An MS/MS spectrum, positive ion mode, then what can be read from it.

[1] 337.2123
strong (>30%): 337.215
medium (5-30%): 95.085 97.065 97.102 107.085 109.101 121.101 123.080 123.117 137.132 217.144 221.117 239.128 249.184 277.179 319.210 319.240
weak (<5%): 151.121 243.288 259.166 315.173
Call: Precursor loses C6H6 to 259.166. Low-mass fragments fit 109.101 C8H13+, 107.085 C8H11+, 97.102 C7H13+. Eluted at 4529 s.

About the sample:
Sample origin: Mus musculus; MERS coronavirus
MS platform: LTQ Orbitrap Velos
Run details: material: lung; dose: 5x10^4 pfu; method: lipidomics LC-MS/MS positive mode, LTQ Orbitrap Velos, HSS T3; treatment: icMERS-CoV MA1 infection, 5x10^4 pfu; time: day 2; strain: C57BL/6J-hDPP4
Title: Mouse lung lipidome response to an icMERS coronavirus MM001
